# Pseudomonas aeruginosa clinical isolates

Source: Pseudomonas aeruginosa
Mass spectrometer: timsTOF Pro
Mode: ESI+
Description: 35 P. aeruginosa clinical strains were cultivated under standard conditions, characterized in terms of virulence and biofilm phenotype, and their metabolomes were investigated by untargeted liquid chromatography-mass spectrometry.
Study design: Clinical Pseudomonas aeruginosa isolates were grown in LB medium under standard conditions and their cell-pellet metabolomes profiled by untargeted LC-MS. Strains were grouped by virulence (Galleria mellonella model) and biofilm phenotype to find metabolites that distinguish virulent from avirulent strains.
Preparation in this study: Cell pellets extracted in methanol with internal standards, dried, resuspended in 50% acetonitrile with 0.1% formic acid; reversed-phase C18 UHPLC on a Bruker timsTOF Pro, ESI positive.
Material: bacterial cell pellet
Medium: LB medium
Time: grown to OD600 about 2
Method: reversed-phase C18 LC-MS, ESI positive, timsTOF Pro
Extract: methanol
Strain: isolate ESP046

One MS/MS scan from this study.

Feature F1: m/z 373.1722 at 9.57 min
pic 70.0646 / 999 [C4H8N+], pic 72.0802 / 230 [C4H10N+],
pic 83.0600 / 220 [C4H7N2+], pic 84.0437 / 326 [C4H6NO+],
pic 86.0955 / 215, pic 108.0819 / 100,
pic 116.0696 / 164, pic 120.0781 / 170,
pic 148.0600 / 113 [C5H10NO4+], pic 208.1117 / 271,
pic 209.0924 / 154 [C10H13N2O3+], pic 227.1051 / 201 [C13H13N3O+•],
pic 235.1455 / 109, pic 355.1625 / 140 [C15H23N4O6+ loss of H2O]
-> Ion formula probably C15H25N4O7+. The call may need more than this one scan.
Possible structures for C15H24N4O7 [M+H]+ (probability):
- PyroGlu-Asp-Lys, NCCCCC(NC(=O)C(CC(=O)O)NC(=O)C1CCC(=O)N1)C(=O)O: 0.15
- something else: 0.85
